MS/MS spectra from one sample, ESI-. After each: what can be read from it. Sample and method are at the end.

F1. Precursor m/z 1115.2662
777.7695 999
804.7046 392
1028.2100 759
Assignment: Ion formula probably C54H51O26-. This scan alone may not settle the call. Some main peaks are unassigned, so the spectrum may be mixed. Observed at 56.8 min. Energy setting: 35.

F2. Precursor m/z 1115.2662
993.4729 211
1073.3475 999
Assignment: Ion formula probably C54H51O26-. This scan alone may not settle the call. Some main peaks are unassigned, so the spectrum may be mixed. Observed at 56.8 min. Energy setting: 35.

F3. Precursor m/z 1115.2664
702.2260 999 C45H34O8-•
816.4938 291
Assignment: Ion formula probably C54H51O26-. This scan alone may not settle the call. Observed at 56.8 min. Energy setting: 35.

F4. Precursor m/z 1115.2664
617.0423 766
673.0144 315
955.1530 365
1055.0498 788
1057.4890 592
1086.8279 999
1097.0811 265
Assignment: Ion formula probably C54H51O26-. This scan alone may not settle the call. Some main peaks are unassigned, so the spectrum may be mixed. Observed at 56.8 min. Energy setting: 35.

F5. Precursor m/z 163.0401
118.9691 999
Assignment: Ion formula probably C9H7O3-. This scan alone may not settle the call. Some main peaks are unassigned, so the spectrum may be mixed. Observed at 57.1 min. Energy setting: 35.

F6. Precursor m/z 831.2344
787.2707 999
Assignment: Ion formula probably C39H43O20-. This scan alone may not settle the call. Some main peaks are unassigned, so the spectrum may be mixed. Observed at 57.3 min. Energy setting: 35.

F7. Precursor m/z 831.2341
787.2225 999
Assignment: Ion formula probably C39H43O20-. This scan alone may not settle the call. Some main peaks are unassigned, so the spectrum may be mixed. Observed at 57.4 min. Energy setting: 35.

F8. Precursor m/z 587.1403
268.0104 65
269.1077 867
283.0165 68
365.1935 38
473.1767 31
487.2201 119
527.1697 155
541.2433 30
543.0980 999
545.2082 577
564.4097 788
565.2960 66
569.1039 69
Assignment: Ion formula probably C28H27O14-. Another ion of the same compound would help confirm this. Some main peaks are unassigned, so the spectrum may be mixed. Observed at 57.7 min. Energy setting: 35.

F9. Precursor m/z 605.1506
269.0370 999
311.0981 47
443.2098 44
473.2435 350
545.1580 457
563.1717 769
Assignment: Ion formula probably C28H29O15-. This scan alone may not settle the call. Some main peaks are unassigned, so the spectrum may be mixed. Observed at 58.1 min. Energy setting: 35.

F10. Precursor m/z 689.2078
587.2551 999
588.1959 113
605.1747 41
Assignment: Ion formula probably C33H37O16-. This scan alone may not settle the call. Some main peaks are unassigned, so the spectrum may be mixed. Observed at 58.6 min. Energy setting: 35.

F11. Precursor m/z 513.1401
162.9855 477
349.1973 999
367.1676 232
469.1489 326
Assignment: Ion formula C26H25O11-; adduct and structure open. This scan alone may not settle the call. Some main peaks are unassigned, so the spectrum may be mixed. Observed at 58.9 min. Energy setting: 35.

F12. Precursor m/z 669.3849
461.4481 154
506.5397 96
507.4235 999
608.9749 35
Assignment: Ion formula probably C35H57O12-. This scan alone may not settle the call. Some main peaks are unassigned, so the spectrum may be mixed. Observed at 59.1 min. Energy setting: 35.

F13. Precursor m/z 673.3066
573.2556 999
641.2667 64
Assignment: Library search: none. Ranked ion formulas (unconfirmed): C37H45N4O6S- 0.08. Observed at 59.1 min. Energy setting: 35.

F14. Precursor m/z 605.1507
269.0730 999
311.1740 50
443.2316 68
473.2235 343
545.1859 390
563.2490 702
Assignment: Ion formula C28H29O15-; adduct and structure open. This scan alone may not settle the call. Some main peaks are unassigned, so the spectrum may be mixed. Observed at 59.3 min. Energy setting: 35.

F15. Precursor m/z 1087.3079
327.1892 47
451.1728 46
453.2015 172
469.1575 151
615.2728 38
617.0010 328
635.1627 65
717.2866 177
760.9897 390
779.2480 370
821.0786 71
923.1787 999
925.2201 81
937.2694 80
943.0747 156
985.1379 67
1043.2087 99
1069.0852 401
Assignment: Ion formula probably C54H55O24-. This scan alone may not settle the call. Observed at 59.3 min. Energy setting: 35.

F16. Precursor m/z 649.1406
272.0976 46
605.1169 999 C27H25O16-
631.3555 67
Assignment: Ion formula probably C29H29O17-. This scan alone may not settle the call. Observed at 59.7 min. Energy setting: 35.

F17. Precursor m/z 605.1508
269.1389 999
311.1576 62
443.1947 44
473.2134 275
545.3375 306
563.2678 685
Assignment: Ion formula C28H29O15-; adduct and structure open. This scan alone may not settle the call. Some main peaks are unassigned, so the spectrum may be mixed. Observed at 59.9 min. Energy setting: 35.

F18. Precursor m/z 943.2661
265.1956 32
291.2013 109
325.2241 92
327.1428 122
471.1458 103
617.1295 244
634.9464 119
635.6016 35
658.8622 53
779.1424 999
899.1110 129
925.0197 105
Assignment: Ion formula probably C48H47O20-. This scan alone may not settle the call. Observed at 60.3 min. Energy setting: 35.

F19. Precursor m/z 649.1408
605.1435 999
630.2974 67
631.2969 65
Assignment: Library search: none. Ranked ion formulas (unconfirmed): C21H35N2O17P2- 0.24. Observed at 60.3 min. Energy setting: 35.

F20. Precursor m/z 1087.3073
327.1130 35
453.2892 74
469.2263 276
471.1237 74 C31H19O5-
573.1370 41
617.1920 139 C23H37O19-
635.0737 99 C23H23O21-
717.2589 734
761.0245 738
779.0928 116 C32H27O23-
820.9978 40
923.2032 999 C47H39O20-
925.3435 41
943.1461 208
1000.1868 60
1043.4487 36
1068.6069 56
1069.2886 115
Assignment: Ion formula probably C54H55O24-. This scan alone may not settle the call. Observed at 60.4 min. Energy setting: 35.

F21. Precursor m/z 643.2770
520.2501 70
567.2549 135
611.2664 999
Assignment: Ion formula probably C35H39N4O8-. This scan alone may not settle the call. Observed at 60.5 min. Energy setting: 35.

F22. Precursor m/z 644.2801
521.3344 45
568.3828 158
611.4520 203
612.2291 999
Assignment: Ion formula probably C35H39N4O8-. The selected precursor is its M+1 isotope peak. Observed at 60.5 min. Energy setting: 35.

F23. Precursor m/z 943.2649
291.0801 134
309.1940 44
325.0575 379 C14H13O9-
453.1673 31
471.0399 42 C18H15O15-
573.5541 35
617.1580 254 C22H33O20-
635.1714 49
779.2124 999 C46H35O12-
797.3135 46
899.2506 63
924.7222 32
Assignment: Ion formula probably C48H47O20-. This scan alone may not settle the call. Observed at 60.8 min. Energy setting: 35.

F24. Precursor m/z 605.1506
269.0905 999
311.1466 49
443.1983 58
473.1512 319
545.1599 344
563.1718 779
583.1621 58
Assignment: Ion formula probably C28H29O15-. This scan alone may not settle the call. Some main peaks are unassigned, so the spectrum may be mixed. Observed at 61.0 min. Energy setting: 35.

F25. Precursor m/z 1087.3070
325.1923 43
469.2183 125 C34H29O2-
617.2073 56 C27H37O16-
635.3100 34
717.1904 999 C30H37O20-
760.5135 37
761.1993 621 C28H41O24-
779.2056 178 C35H39O20-
860.6606 41
911.2502 60 C40H47O24-
923.1877 337 C43H39O23-
943.2831 60 C52H47O17-
999.2299 42
1001.0759 37
1026.5155 57
1069.2344 74
Assignment: Ion formula probably C54H55O24-. Observed at 61.0 min. Energy setting: 35.

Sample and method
Listed for the study as a whole: Petroselinum crispum, blank sample
Mass spectrometer: LTQ-FT (Thermo Fisher Scientific)
Sample: organism: Petroselinum crispum; cultivar: Paramount; treatment: greenhouse grown; tissue: shoot
Title: LC-MS analysis of parsley
